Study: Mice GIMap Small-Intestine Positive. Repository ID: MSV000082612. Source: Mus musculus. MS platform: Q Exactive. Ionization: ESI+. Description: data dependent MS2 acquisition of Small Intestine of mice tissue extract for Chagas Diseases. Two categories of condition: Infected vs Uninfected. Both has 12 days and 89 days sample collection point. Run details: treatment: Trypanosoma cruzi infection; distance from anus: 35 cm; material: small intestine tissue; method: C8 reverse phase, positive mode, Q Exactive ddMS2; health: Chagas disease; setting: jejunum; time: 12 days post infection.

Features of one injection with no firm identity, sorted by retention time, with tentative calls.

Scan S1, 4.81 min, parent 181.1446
+++ >30% at m/z 116.9719 / 139.9878 / 181.1457 [C9H17N4+ (precursor)] / 70.0652 [C4H8N+] / 99.0553 / 97.0760 [C5H9N2+ loss of C4H8N2] / 164.1181 [C9H14N3+ loss of NH3] / 138.1024 [C7H12N3+ loss of C2H5N] / 123.0916 [C7H11N2+ loss of C2H6N2] / 139.0977 [C6H11N4+ loss of C3H6] / 122.0712 [C6H8N3+ loss of C3H9N] / 56.0498 [C3H6N+] / 111.0915 [C6H11N2+ loss of C3H6N2] / 98.0712 [C4H8N3+ loss of C5H9N] / 98.9613.
++ 10-30% at m/z 112.0870 [C5H10N3+ loss of C4H7N] / 110.0713 [C5H8N3+ loss of C4H9N] / 68.0496 [C4H6N+] / 82.0651 [C5H8N+ loss of C4H9N3] / 57.9350 / 153.1133 [C7H13N4+ loss of C2H4] / 95.0603 [C5H7N2+ loss of C4H10N2] / 136.0868 [C7H10N3+ loss of C2H7N] / 140.1181 [C7H14N3+ loss of C2H3N] / 59.0607 [C2H7N2+] / 109.0759 [C6H9N2+ loss of C3H8N2] / 164.0164 / 96.0807 [C6H10N+ loss of C3H7N3] / 85.0758 [C4H9N2+ loss of C5H8N2] / 126.1025 [C6H12N3+ loss of C3H5N] / 84.0808 [C5H10N+ loss of C4H7N3] / 139.0866 / 83.0602 [C4H7N2+ loss of C5H10N2] / 71.0603 [C3H7N2+] / 124.0867 [C6H10N3+ loss of C3H7N] / 140.0818.
Result: The ion is C9H17N4+.

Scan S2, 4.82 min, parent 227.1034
+++ >30% at m/z 227.1038 [C10H15N2O4+ (precursor)] / 70.0651 [C4H8N+] / 114.0661 / 86.0965 [C5H12N+] / 187.0852 / 200.0933.
++ 10-30% at m/z 84.0444 [C4H6NO+] / 84.0808 [C5H10N+] / 159.0667 / 186.0771 / 69.0699 [C5H9+] / 98.0712 / 72.0809 [C4H10N+] / 56.0499 [C3H6N+] / 209.0927 [C10H13N2O3+ loss of H2O] / 68.0495 [C4H6N+] / 86.0600 [C4H8NO+] / 81.0698 [C6H9+].
+ <10% at m/z 153.1388 / 181.0974 [C9H13N2O2+ loss of CH2O2] / 62.9293 / 204.0196 / 81.0448 [C4H5N2+] / 181.1335 / 110.0711 / 199.0863 / 122.0712 / 91.0545 [C7H7+] / 97.0647 [C6H9O+] / 93.0700 [C7H9+] / 57.0702 [C4H9+] / 97.0761 [C5H9N2+] / 67.0544 [C5H7+] / 111.0911 [C6H11N2+] / 98.0604 [C5H8NO+] / 55.0545 [C4H7+].
Result: Best ion formula, uncertain: C10H15N2O4+. Possibly formed in the source.

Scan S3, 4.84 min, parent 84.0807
+++ >30% at m/z 84.0807 [C5H10N+ (precursor)] / 56.0498 [C3H6N+ loss of C2H4].
++ 10-30% at m/z 57.0531.
+ <10% at m/z 67.0543 [C5H7+ loss of NH3] / 55.0545 [C4H7+ loss of CH3N] / 69.0574.
Result: Ion C5H10N+, likely [M+H]+ of C5H9N; structure open.
